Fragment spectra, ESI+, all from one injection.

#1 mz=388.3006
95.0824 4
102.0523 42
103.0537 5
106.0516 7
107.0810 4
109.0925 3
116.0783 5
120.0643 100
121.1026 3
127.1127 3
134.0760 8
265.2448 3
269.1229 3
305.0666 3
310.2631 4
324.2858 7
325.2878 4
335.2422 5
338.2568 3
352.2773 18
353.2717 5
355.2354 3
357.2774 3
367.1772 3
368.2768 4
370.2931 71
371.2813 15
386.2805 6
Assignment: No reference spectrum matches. No formula scored well. Precursor loses H2O to 370.2931, 2 H2O to 352.2773. By mass alone: 120.0643 C4H10NO3+. Eluted at 19.6 min.

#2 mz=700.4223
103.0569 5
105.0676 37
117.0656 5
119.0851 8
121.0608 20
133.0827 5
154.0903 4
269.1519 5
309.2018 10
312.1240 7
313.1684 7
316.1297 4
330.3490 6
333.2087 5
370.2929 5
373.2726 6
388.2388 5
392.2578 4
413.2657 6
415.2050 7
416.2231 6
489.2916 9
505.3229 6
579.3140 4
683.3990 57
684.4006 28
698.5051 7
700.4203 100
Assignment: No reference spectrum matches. Ranked ion formulas (unconfirmed): C42H58N3O6+, score 0.09. Precursor loses NH3 to 683.3990. Eluted at 19.6 min.

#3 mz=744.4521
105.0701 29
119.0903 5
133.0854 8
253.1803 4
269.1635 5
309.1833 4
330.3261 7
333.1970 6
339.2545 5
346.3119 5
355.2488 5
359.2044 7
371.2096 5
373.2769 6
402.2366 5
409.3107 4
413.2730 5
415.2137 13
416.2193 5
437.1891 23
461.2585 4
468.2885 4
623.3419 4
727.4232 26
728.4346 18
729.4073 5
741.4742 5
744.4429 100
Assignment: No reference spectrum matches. Ranked ion formulas (unconfirmed): C44H62N3O7+, score 0.10. Precursor loses NH3 to 727.4232. Eluted at 19.7 min.

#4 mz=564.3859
105.0620 5
107.0791 4
109.1202 6
111.0783 4 C7H11O+
112.0717 4
119.0748 5
272.1577 3
297.2087 6
317.1535 3
321.2530 9
339.2655 16 C24H35O+
396.2915 6 C19H42NO7+
407.2458 4
414.3055 26
415.3054 5 C23H43O6+
428.2866 4
430.2929 5 C26H40NO4+
446.3256 3
447.2542 4
499.2591 3
510.3544 50 C32H48NO4+ (loss of 3 H2O)
511.3679 14
528.3671 100 C32H50NO5+ (loss of 2 H2O)
529.3733 34
530.3673 7
546.3726 13 C32H52NO6+ (loss of H2O)
547.3757 11
561.2712 3
Assignment: Likely formula C32H53NO7 ([M+H]+, ion C32H54NO7+). (p = 0.83). Eluted at 19.7 min.

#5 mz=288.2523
57.0840 2
88.0725 2
96.0812 3
105.0749 3
106.0867 100 C4H12NO2+
107.0888 6
108.1036 3
109.0687 3
135.1127 2
136.9711 3
255.0121 2
270.2424 13 C16H32NO2+ (loss of H2O)
272.0193 2
273.1213 2
273.2787 2
284.3327 3
286.1847 3
288.2534 13 precursor
Assignment: Tentatively Lauryl diethanolamide, CCCCCCCCCCCC(=O)N(CCO)CCO or a related isomer (C16H33NO3, [M+H]+). (p = 0.56). Eluted at 19.7 min.
Ranked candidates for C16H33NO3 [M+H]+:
- Lauryl diethanolamide, CCCCCCCCCCCC(=O)N(CCO)CCO, p=56%
- none of these, p=44%

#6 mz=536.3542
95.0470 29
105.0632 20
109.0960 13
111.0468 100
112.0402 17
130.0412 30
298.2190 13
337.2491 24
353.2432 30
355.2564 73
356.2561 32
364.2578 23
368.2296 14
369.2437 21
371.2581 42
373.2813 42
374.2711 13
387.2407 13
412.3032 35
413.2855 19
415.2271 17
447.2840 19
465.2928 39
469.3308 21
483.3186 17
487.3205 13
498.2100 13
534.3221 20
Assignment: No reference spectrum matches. No formula scored well. By mass alone: 112.0402 C5H6NO2+. Eluted at 19.7 min.

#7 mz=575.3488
97.0031 1
98.0021 1
99.0181 4 C3H3N2O2+
105.0671 4 C3H9N2O2+
107.0865 4 C8H11+
109.0988 2 C8H13+
119.0842 3 C9H11+
121.0988 3 C9H13+
126.0355 25 C6H8NS+
127.0374 1
130.0399 1
133.0961 1
147.1161 1
283.1045 1
297.2230 1
333.2169 1
339.2665 2
539.3271 31 C32H47N2O3S+ (loss of 2 H2O)
540.3337 13
541.3273 4
542.5461 1
557.3378 44 C32H49N2O4S+ (loss of H2O)
558.3412 13
559.3343 4
560.3615 1
575.3491 100 precursor
Assignment: Best ion formula, uncertain: C32H51N2O5S+. (p = 0.67). Eluted at 19.9 min.
Ranked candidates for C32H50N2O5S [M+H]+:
- CC(CCC(=O)NCCc1ccc(S(N)(=O)=O)cc1)C1CCC2C3CCC4CC(O)CCC4(C)C3CC(O)C12C, p=13%
- CC(CCC(=O)NCCc1ccc(S(N)(=O)=O)cc1)C1CCC2C3C(O)CC4CC(O)CCC4(C)C3CCC12C, p=8%
- COC(=O)c1nc(NC(=O)CCC(C)C2CCC3C4CCC5CC(O)CCC5(C)C4CC(O)C23C)sc1C(C)C, p=4%
- none of these, p=75%

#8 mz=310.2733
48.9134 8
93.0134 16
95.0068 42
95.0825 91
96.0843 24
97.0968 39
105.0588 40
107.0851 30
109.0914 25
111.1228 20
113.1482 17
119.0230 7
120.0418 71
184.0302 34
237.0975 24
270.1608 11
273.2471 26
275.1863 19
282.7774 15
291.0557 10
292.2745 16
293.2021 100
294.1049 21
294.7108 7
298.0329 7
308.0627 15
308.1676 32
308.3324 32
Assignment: Best ion formula, uncertain: C19H36NO2+. Much of the strong signal is not assigned to this ion. Eluted at 19.9 min.

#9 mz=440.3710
95.0838 6 C7H11+
105.0670 10
107.0894 5
109.0983 4
117.0674 3
119.0828 3
120.0689 4
133.1051 2
143.0823 2
145.0990 6 C11H13+
305.2569 4
351.3036 13 C26H39+ (loss of H11NO4)
352.2975 3
367.2993 3
369.3152 100 C26H41O+ (loss of H9NO3)
370.3164 25
387.3231 59 C26H43O2+ (loss of 2 H2O + NH3)
388.3282 12
424.3067 3
Assignment: Tentatively CC(CCC(C)(C)O)C1CCC2C3C(O)CC4CC(O)CCC4(C)C3CC(O)C12C or a related isomer (C26H46O4, [M+NH4]+). (p = 0.50). Eluted at 20.0 min.
Ranked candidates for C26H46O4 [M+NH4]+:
- CC(CCC(C)(C)O)C1CCC2C3C(O)CC4CC(O)CCC4(C)C3CC(O)C12C, p=41%
- CCC(O)CCC(C)C1CCC2C3C(O)CC4CC(O)CCC4(C)C3CC(O)C12C, p=10%
- none of these, p=49%

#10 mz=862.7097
280.1525 7 C15H22NO4+
314.1971 5 C16H28NO5+
326.1593 9 C16H24NO6+
351.3068 6 C26H39+
354.1939 36
369.3102 40 C26H41O+
370.3133 35
371.3101 6 C22H43O4+
387.3255 13 C26H43O2+
387.4385 8
388.3412 16 C22H46NO4+
389.3413 5 C26H45O2+
418.2434 11 C20H36NO8+
419.2549 8 C28H35O3+
420.2393 12 C23H34NO6+
421.2718 8 C28H37O3+
422.2883 9 C24H40NO5+
440.3660 29
441.3772 28
442.3600 7
445.2970 39
467.2717 100
468.2803 51
469.2825 15
472.2849 7
473.2704 8
846.6942 17
847.7068 16
Assignment: Likely formula C26H46O4 ([2M+NH4]+, ion C52H96NO8+). This ion alone may not settle the call. (p = 0.72). Eluted at 20.0 min.

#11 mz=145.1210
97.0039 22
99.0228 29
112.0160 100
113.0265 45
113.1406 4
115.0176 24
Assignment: Likely formula C8H16O2 ([M+H]+, ion C8H17O2+). Much of the strong signal is not assigned to this ion. Eluted at 20.0 min.

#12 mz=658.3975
95.0818 3
97.0241 3
109.1003 4 C8H13+
123.1132 2
299.2569 48 C18H35O3+
300.2588 11
317.2679 100 C18H37O4+
318.2708 19
319.2733 3
Assignment: Best ion formula, uncertain: C30H60NO14+. Eluted at 20.1 min.

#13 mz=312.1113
91.0493 1
95.0765 1
97.0567 1
105.0620 1
107.0508 1
108.0840 1
109.0995 1
111.0661 1
116.0515 1
121.0385 1
121.1217 1
123.1106 1
139.1175 1
140.0492 28 C10H6N+
141.0499 1
144.0412 1
167.0609 16 C11H7N2+
185.0710 5 C11H9N2O+
186.0649 1
201.1311 1
213.0618 3
265.1747 1
266.1212 1
277.2074 2
287.0659 1
293.2028 2
296.1628 1
312.1133 100 precursor
Assignment: Best ion formula, uncertain: C20H14N3O+. (p = 0.60). Eluted at 20.1 min.
Ranked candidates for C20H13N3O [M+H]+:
- (1H-Indol-3-yl)(9H-pyrido[3,4-b]indol-1-yl)methanone, O=C(c1c[nH]c2ccccc12)c1nccc2c1[nH]c1ccccc12, p=39%
- Marinoquinoline F, O=C(c1c[nH]c2ccccc12)c1nc2ccccc2c2cc[nH]c12, p=6%
- none of these, p=55%

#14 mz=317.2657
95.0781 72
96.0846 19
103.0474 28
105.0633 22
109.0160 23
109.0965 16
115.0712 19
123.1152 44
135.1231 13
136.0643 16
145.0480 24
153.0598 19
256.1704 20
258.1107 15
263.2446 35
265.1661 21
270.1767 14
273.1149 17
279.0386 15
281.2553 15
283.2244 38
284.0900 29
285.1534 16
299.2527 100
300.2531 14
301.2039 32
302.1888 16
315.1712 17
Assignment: Best ion formula, uncertain: C18H37O4+. A better scan would help confirm this. Eluted at 20.2 min.

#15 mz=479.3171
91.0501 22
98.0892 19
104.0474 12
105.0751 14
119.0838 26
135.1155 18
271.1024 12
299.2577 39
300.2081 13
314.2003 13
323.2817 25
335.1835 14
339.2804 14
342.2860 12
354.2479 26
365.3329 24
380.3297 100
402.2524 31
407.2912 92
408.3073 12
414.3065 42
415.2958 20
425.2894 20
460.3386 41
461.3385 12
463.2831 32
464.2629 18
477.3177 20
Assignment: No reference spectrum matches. No formula scored well. Precursor loses 3 H2O to 425.2894, C6H12O6 to 299.2577. Eluted at 20.2 min.

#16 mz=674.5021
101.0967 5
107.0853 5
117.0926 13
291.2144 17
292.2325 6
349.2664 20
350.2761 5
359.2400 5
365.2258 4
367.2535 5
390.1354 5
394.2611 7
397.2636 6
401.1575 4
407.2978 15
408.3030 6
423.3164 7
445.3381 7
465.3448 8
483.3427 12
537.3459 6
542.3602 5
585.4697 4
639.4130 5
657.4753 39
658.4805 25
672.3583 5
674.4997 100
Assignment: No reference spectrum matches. Ranked ion formulas (unconfirmed): C39H68N3O6+, score 0.16. Precursor loses NH3 to 657.4753. Eluted at 20.2 min.

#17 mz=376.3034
91.0511 22
92.0447 5
93.0610 15
95.0798 41
97.0619 30
102.0474 6
104.0604 6
105.0666 82
107.0835 100 C8H11+
108.0794 6
109.1004 47 C8H13+
110.0971 8
111.0814 19 C7H11O+
112.0966 5
117.0748 9
119.0858 30 C9H11+
120.0881 21
121.0997 40 C9H13+
122.1075 14
123.1085 6
133.0878 15
135.1160 38 C10H15+
151.0969 8 C6H15O4+
153.1227 10
302.0845 6
356.2930 8
358.2635 9
374.2508 13
Assignment: Best ion formula, uncertain: C20H42NO5+. (p = 0.59). Eluted at 20.3 min.

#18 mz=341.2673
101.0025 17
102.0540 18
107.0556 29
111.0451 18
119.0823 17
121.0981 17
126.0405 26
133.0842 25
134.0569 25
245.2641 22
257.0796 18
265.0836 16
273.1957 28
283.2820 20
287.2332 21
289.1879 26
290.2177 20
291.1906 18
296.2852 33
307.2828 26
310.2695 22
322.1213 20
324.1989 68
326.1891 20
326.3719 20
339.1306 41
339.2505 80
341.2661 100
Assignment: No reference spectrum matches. No formula scored well. By mass alone: 111.0451 C6H7O2+, 102.0540 C4H8NO2+. Eluted at 20.3 min.

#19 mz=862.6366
115.0740 3
319.2442 4
320.2443 5 C16H34NO5+
337.2521 11 C24H33O+
338.2561 10
339.2600 3
356.2637 2
369.2778 97 C25H37O2+
370.2822 100
371.2858 24
387.2885 52 C25H39O3+
388.2902 56
389.2950 13
405.2987 10 C25H41O4+
406.3025 16
407.3081 4
423.3093 9 C25H43O5+
424.3099 10
440.3360 71 C25H46NO5+
441.3372 84
442.3386 19
445.2912 11
828.6046 6
829.6108 4
845.6002 4
846.6176 52
847.6193 37
848.6287 7 C49H86NO10+ (loss of CH2)
Assignment: Tentatively Cholic Acid, Methyl Ester, COC(=O)CCC(C)C1CCC2C3C(O)CC4CC(O)CCC4(C)C3CC(O)C12C or a related isomer (C25H42O5, [2M+NH4]+). Class: Steroids and steroid derivatives. This ion alone may not settle the call. (p = 0.68). Eluted at 20.3 min.

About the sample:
Organism: Bacillus axarquiensis
Instrument: micrOTOF-Q II
Sample: material: bacterial culture extract; insecticidal activity class: C; medium: A1 liquid medium; method: C18 reverse phase, ESI positive, micrOTOF-Q II; extract: ethyl acetate
Project: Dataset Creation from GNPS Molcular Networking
Keywords: Marine, Bacteria
